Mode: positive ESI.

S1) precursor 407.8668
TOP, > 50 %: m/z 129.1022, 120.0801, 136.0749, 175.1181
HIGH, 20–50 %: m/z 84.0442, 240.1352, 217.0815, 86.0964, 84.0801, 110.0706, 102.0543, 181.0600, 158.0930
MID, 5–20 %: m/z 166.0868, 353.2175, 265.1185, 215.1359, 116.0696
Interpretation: Low-mass fragments fit 120.0801 C8H10N+, 116.0696 C5H10NO2+, 102.0543 C4H8NO2+, 86.0964 C5H12N+, 84.0801 C5H10N+, 84.0442 C4H6NO+. Formula: undetermined. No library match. tR 173 s.

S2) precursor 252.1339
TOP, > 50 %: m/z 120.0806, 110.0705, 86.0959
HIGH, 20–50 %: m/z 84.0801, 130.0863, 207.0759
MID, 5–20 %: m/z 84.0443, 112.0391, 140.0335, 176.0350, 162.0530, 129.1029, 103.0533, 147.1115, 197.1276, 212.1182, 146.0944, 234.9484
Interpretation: Neutral losses: C2H7N to 207.0759. Low-mass fragments fit 129.1029 C6H13N2O+, 120.0806 C8H10N+, 112.0391 C5H6NO2+, 86.0959 C5H12N+, 84.0801 C5H10N+, 84.0443 C4H6NO+. Ranked ion formulas (unconfirmed): C12H18N3O3+ (78% of fragment height). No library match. tR 173 s.

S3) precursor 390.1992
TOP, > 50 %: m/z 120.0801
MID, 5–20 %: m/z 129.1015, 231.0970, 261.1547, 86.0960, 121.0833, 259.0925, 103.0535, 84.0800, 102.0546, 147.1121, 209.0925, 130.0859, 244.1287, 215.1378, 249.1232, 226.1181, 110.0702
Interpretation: Neutral losses: C5H7NO3 to 261.1547. Low-mass fragments fit 120.0801 C8H10N+, 102.0546 C4H8NO2+, 86.0960 C5H12N+, 84.0800 C5H10N+. Formula: undetermined. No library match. tR 174 s.

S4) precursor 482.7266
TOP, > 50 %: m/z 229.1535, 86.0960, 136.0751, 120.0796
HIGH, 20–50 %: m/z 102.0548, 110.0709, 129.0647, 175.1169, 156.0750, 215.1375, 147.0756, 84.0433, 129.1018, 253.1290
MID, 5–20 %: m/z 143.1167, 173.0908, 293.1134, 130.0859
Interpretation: Low-mass fragments fit 102.0548 C4H8NO2+, 86.0960 C5H12N+. Formula: undetermined. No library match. tR 174 s.

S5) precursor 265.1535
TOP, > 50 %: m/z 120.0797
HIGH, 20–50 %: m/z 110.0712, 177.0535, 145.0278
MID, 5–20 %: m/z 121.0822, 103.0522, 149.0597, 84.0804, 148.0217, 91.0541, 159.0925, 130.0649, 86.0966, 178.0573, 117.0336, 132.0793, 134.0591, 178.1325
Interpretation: C14H21N2O3+; most likely C14H20N2O3 as [M+H]+. No structure assigned. tR 175 s.
Assigned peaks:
  177.0535 = C10H9O3+
  159.0925 = C10H11N2+
  149.0597 = C9H9O2+
  145.0278 = C9H5O2+
  134.0591 = C8H8NO+
  132.0793 = C9H10N+
  130.0649 = C9H8N+
  120.0797 = C8H10N+
  117.0336 = C8H5O+
  91.0541 = C7H7+
  86.0966 = C5H12N+
  84.0804 = C5H10N+
Ranked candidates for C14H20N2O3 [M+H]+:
  Feruloylputrescine, COc1cc(C=CC(=O)NCCCCN)ccc1O: 0.10
  Phenylalanylvaline, CC(C)C(NC(=O)C(N)Cc1ccccc1)C(=O)O: 0.05
  none of these: 0.85

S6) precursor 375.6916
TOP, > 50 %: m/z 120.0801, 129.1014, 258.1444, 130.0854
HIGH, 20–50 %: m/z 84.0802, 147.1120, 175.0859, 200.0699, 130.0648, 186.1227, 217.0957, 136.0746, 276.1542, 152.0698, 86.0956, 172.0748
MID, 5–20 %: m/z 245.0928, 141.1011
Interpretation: Low-mass fragments fit 130.0648 C9H8N+, 120.0801 C8H10N+, 86.0956 C5H12N+, 84.0802 C5H10N+. Formula: undetermined. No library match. tR 175 s.

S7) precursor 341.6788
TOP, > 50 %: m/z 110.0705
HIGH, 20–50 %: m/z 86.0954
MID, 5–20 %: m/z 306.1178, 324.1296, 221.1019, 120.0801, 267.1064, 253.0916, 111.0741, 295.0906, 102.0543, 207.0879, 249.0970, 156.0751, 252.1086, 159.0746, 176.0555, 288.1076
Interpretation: Low-mass fragments fit 102.0543 C4H8NO2+, 86.0954 C5H12N+. Formula: undetermined. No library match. tR 176 s.

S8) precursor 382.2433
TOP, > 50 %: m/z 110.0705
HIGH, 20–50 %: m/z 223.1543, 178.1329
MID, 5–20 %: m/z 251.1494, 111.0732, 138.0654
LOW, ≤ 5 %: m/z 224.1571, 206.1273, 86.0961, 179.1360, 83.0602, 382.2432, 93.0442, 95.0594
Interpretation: [M+H]+ of C18H31N5O4; a weak lead is CCC(C)C(NC(=O)C(NC(=O)C(N)Cc1cnc[nH]1)C(C)CC)C(=O)O or something close to it. Likely class: Polypeptides. tR 177 s.
Assigned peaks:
  382.2432 = C18H32N5O4+ precursor
  251.1494 = C12H19N4O2+
  223.1543 = C11H19N4O+
  206.1273 = C11H16N3O+
  178.1329 = C10H16N3+
  138.0654 = C6H8N3O+
  110.0705 = C5H8N3+
Ranked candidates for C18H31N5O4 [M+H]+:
  CC(C)CC(NC(=O)C(CC(C)C)NC(=O)C(N)Cc1cnc[nH]1)C(=O)O: 0.16
  CCC(C)C(NC(=O)C(CC(C)C)NC(=O)C(N)Cc1cnc[nH]1)C(=O)O: 0.08
  CCC(C)C(NC(=O)C(NC(=O)C(N)Cc1cnc[nH]1)C(C)CC)C(=O)O: 0.08
  CCC(C)C(NC(=O)C(N)Cc1cnc[nH]1)C(=O)NC(CC(C)C)C(=O)O: 0.06
  none of these: 0.62

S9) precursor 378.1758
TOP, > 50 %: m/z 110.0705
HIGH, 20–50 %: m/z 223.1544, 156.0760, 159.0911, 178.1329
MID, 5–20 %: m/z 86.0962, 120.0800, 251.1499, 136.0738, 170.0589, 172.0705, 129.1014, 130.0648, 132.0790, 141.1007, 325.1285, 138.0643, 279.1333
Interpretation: Low-mass fragments fit 130.0648 C9H8N+, 86.0962 C5H12N+. Formula: undetermined. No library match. tR 177 s.

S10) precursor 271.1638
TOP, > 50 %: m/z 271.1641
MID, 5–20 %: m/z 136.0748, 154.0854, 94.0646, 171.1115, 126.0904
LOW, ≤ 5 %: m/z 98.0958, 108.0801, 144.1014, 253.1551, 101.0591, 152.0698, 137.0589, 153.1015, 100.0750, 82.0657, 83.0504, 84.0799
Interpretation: C13H23N2O4+; most likely C13H22N2O4 as [M+H]+. No structure assigned. tR 178 s.
Assigned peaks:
  271.1641 = C13H23N2O4+ precursor
  253.1551 = C13H21N2O3+
  171.1115 = C8H15N2O2+
  154.0854 = C8H12NO2+
  153.1015 = C8H13N2O+
  152.0698 = C8H10NO2+
  144.1014 = C7H14NO2+
  137.0589 = C8H9O2+
  136.0748 = C8H10NO+
  126.0904 = C7H12NO+
  108.0801 = C7H10N+
  101.0591 = C5H9O2+
  100.0750 = C5H10NO+
  98.0958 = C6H12N+
  94.0646 = C6H8N+
  84.0799 = C5H10N+
  82.0657 = C5H8N+
Ranked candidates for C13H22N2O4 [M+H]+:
  O=C(O)CCCCN=CCC=NCCCCC(=O)O (in silico): 0.10
  none of these: 0.90

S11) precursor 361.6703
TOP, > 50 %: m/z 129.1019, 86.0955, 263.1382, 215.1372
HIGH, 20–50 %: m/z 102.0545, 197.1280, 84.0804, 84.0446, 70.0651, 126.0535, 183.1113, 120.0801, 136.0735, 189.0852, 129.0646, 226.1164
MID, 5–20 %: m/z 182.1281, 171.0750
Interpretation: Low-mass fragments fit 120.0801 C8H10N+, 102.0545 C4H8NO2+, 86.0955 C5H12N+, 84.0804 C5H10N+, 84.0446 C4H6NO+, 70.0651 C4H8N+. Formula: undetermined. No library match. tR 179 s.

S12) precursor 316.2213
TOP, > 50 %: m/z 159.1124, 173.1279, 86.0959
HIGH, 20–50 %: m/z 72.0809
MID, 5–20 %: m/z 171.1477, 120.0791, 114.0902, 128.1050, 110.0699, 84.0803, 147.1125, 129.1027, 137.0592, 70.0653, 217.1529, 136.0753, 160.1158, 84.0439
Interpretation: C15H30N3O4+; most likely C15H29N3O4 as [M+H]+. No structure assigned. This scan alone may not settle the call. tR 179 s.
Assigned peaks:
  217.1529 = C10H21N2O3+
  173.1279 = C8H17N2O2+
  171.1477 = C9H19N2O+
  159.1124 = C7H15N2O2+
  147.1125 = C6H15N2O2+
  137.0592 = C8H9O2+
  136.0753 = C8H10NO+
  129.1027 = C6H13N2O+
  120.0791 = C8H10N+
  114.0902 = C6H12NO+
  110.0699 = C5H8N3+
  86.0959 = C5H12N+
  84.0803 = C5H10N+
  84.0439 = C4H6NO+
  72.0809 = C4H10N+
  70.0653 = C4H8N+

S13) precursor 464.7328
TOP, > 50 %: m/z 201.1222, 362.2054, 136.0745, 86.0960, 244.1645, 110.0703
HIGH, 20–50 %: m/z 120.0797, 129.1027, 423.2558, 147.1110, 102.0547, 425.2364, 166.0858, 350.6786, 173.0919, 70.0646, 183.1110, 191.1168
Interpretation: Low-mass fragments fit 147.1110 C6H15N2O2+, 129.1027 C6H13N2O+, 102.0547 C4H8NO2+, 86.0960 C5H12N+, 70.0646 C4H8N+. Formula: undetermined. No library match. tR 179 s.

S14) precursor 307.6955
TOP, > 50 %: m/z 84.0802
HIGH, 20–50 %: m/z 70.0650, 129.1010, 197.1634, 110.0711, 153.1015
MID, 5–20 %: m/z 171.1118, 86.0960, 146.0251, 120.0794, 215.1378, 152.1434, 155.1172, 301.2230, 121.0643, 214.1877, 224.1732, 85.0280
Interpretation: Low-mass fragments fit 86.0960 C5H12N+, 85.0280 C4H5O2+, 84.0802 C5H10N+, 70.0650 C4H8N+. Formula: undetermined. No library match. tR 182 s.

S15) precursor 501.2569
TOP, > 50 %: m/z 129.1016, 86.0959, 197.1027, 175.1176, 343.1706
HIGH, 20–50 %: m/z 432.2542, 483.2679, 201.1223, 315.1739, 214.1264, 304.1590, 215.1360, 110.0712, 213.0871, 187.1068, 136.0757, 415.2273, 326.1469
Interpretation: Low-mass fragments fit 86.0959 C5H12N+. Formula: undetermined. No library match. tR 182 s.

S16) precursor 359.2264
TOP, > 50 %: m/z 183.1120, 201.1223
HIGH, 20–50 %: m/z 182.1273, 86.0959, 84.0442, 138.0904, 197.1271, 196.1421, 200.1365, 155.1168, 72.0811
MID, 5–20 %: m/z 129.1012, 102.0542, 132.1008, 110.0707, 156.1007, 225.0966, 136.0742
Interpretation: C16H31N4O5+; most likely C16H30N4O5 as [M+H]+. No structure assigned. tR 182 s.
Assigned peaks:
  201.1223 = C9H17N2O3+
  197.1271 = C10H17N2O2+
  183.1120 = C9H15N2O2+
  182.1273 = C9H16N3O+
  156.1007 = C8H14NO2+
  155.1168 = C8H15N2O+
  138.0904 = C8H12NO+
  132.1008 = C6H14NO2+
  129.1012 = C6H13N2O+
  110.0707 = C5H8N3+
  102.0542 = C4H8NO2+
  86.0959 = C5H12N+
  84.0442 = C4H6NO+
  72.0811 = C4H10N+

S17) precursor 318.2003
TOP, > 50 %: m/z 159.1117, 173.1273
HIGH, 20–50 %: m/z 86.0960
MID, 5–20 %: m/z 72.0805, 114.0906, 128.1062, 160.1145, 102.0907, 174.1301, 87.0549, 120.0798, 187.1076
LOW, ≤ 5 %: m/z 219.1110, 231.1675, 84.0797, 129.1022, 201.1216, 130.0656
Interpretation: [M+H]+ of C14H27N3O5; a weak lead is Ser-Val-Leu, CC(C)CC(NC(=O)C(NC(=O)C(N)CO)C(C)C)C(=O)O or something close to it. Likely class: Carboxylic acids and derivatives. tR 184 s.
Assigned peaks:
  219.1110 = C12H15N2O2+
  187.1076 = C8H15N2O3+
  173.1273 = C8H17N2O2+
  159.1117 = C7H15N2O2+
  128.1062 = C7H14NO+
  120.0798 = C8H10N+
  114.0906 = C6H12NO+
  102.0907 = C5H12NO+
  87.0549 = C3H7N2O+
  86.0960 = C5H12N+
  72.0805 = C4H10N+
Ranked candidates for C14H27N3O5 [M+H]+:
  Ser-Val-Ile, CCC(C)C(NC(=O)C(NC(=O)C(N)CO)C(C)C)C(=O)O: 0.20
  Ser-Val-Leu, CC(C)CC(NC(=O)C(NC(=O)C(N)CO)C(C)C)C(=O)O: 0.15
  Ser-Leu-Val, CC(C)CC(NC(=O)C(N)CO)C(=O)NC(C(=O)O)C(C)C: 0.07
  none of these: 0.58

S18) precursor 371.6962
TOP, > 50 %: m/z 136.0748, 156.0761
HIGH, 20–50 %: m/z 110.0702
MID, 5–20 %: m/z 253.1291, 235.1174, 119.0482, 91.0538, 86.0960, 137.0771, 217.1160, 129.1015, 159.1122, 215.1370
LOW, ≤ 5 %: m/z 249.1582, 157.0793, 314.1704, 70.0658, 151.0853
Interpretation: Low-mass fragments fit 91.0538 C7H7+, 86.0960 C5H12N+. Formula: undetermined. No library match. tR 184 s.

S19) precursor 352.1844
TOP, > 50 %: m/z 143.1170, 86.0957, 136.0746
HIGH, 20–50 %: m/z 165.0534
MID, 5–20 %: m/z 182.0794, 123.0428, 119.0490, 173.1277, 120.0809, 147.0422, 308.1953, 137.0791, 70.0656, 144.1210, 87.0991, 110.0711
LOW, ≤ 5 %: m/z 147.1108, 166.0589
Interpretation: [M+H]+ of C17H25N3O5; a weak lead is Gly-Ile-Tyr, CCC(C)C(NC(=O)CN)C(=O)NC(Cc1ccc(O)cc1)C(=O)O or something close to it. tR 186 s.
Assigned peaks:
  308.1953 = C16H26N3O3+
  182.0794 = C9H12NO3+
  173.1277 = C8H17N2O2+
  165.0534 = C9H9O3+
  143.1170 = C7H15N2O+
  136.0746 = C8H10NO+
  123.0428 = C7H7O2+
  120.0809 = C8H10N+
  119.0490 = C8H7O+
  110.0711 = C5H8N3+
  86.0957 = C5H12N+
  70.0656 = C4H8N+
Ranked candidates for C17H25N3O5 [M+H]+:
  Gly-Leu-Tyr, CC(C)CC(NC(=O)CN)C(=O)NC(Cc1ccc(O)cc1)C(=O)O: 0.07
  Gly-Ile-Tyr, CCC(C)C(NC(=O)CN)C(=O)NC(Cc1ccc(O)cc1)C(=O)O: 0.06
  Ile-Gly-Tyr, CCC(C)C(N)C(=O)NCC(=O)NC(Cc1ccc(O)cc1)C(=O)O: 0.06
  Leu-Gly-Tyr, CC(C)CC(N)C(=O)NCC(=O)NC(Cc1ccc(O)cc1)C(=O)O: 0.05
  none of these: 0.76

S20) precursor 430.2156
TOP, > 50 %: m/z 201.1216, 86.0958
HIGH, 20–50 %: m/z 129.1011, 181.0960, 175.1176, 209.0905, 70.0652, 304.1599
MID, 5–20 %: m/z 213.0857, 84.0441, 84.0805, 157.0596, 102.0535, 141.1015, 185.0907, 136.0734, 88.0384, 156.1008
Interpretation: Low-mass fragments fit 102.0535 C4H8NO2+, 88.0384 C3H6NO2+, 86.0958 C5H12N+, 84.0805 C5H10N+, 84.0441 C4H6NO+, 70.0652 C4H8N+. Formula: undetermined. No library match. tR 186 s.

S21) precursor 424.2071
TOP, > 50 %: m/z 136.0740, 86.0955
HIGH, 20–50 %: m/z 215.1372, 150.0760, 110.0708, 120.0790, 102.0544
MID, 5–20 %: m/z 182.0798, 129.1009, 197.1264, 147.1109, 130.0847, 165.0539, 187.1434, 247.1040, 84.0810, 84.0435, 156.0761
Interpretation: Best ion formula, uncertain: C20H30N3O7+. tR 187 s.
Assigned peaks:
  215.1372 = C10H19N2O3+
  197.1264 = C10H17N2O2+
  187.1434 = C9H19N2O2+
  182.0798 = C9H12NO3+
  165.0539 = C9H9O3+
  156.0761 = C6H10N3O2+
  150.0760 = C5H12NO4+
  136.0740 = C8H10NO+
  130.0847 = C6H12NO2+
  129.1009 = C6H13N2O+
  110.0708 = C5H8N3+
  102.0544 = C4H8NO2+
  86.0955 = C5H12N+
  84.0810 = C5H10N+
  84.0435 = C4H6NO+
Ranked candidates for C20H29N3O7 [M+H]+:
  Glu-Leu-Tyr, CC(C)CC(NC(=O)C(N)CCC(=O)O)C(=O)NC(Cc1ccc(O)cc1)C(=O)O: 0.09
  Leu-Glu-Tyr, CC(C)CC(N)C(=O)NC(CCC(=O)O)C(=O)NC(Cc1ccc(O)cc1)C(=O)O: 0.09
  Ile-Glu-Tyr, CCC(C)C(N)C(=O)NC(CCC(=O)O)C(=O)NC(Cc1ccc(O)cc1)C(=O)O: 0.08
  Glu-Ile-Tyr, CCC(C)C(NC(=O)C(N)CCC(=O)O)C(=O)NC(Cc1ccc(O)cc1)C(=O)O: 0.06
  CCCCC(N)C(=O)NC(Cc1ccc(O)cc1)C(=O)NC(CCC(=O)O)C(=O)O: 0.03
  none of these: 0.65

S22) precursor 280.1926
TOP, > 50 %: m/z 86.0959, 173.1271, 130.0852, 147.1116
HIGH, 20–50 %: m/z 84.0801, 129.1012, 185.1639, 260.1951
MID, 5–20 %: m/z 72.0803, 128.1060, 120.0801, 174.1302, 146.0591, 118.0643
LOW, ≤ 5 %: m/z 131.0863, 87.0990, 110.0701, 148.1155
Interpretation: Low-mass fragments fit 86.0959 C5H12N+, 72.0803 C4H10N+. Formula: undetermined. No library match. tR 188 s.

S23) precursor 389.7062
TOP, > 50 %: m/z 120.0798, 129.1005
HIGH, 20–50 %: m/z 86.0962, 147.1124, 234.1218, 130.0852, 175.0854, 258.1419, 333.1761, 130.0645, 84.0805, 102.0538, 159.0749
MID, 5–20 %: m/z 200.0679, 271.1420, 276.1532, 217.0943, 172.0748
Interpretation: Low-mass fragments fit 130.0645 C9H8N+, 102.0538 C4H8NO2+, 86.0962 C5H12N+, 84.0805 C5H10N+. Formula: undetermined. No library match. tR 188 s.

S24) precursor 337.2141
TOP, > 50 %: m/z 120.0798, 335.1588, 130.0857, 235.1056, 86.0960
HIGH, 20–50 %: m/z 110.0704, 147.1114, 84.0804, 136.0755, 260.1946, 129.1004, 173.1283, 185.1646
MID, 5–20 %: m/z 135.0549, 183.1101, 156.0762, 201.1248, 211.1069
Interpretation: Low-mass fragments fit 147.1114 C6H15N2O2+, 86.0960 C5H12N+, 84.0804 C5H10N+. Formula: undetermined. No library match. tR 189 s.

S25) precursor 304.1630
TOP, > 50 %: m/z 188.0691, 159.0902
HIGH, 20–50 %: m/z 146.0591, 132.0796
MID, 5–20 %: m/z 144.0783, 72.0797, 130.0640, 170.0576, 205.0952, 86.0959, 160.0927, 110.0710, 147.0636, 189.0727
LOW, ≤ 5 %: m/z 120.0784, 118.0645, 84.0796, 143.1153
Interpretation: Best ion formula, uncertain: C16H22N3O3+. This scan alone may not settle the call. tR 190 s.
Assigned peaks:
  205.0952 = C11H13N2O2+
  188.0691 = C11H10NO2+
  159.0902 = C10H11N2+
  146.0591 = C9H8NO+
  132.0796 = C9H10N+
  130.0640 = C9H8N+
  118.0645 = C8H8N+
  110.0710 = C5H8N3+
  86.0959 = C5H12N+
  72.0797 = C4H10N+
Ranked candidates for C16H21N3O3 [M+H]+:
  Val-trp, CC(C)C(N)C(=O)NC(Cc1c[nH]c2ccccc12)C(=O)O: 0.12
  none of these: 0.88

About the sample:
Organism: Mus musculus
Instrument: maXis
Study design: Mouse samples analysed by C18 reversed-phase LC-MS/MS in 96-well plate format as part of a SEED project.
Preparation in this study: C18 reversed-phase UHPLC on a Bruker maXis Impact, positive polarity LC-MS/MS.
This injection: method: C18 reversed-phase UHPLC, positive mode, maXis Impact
Project: SEED - select analysis files
Tags: SEED
Repository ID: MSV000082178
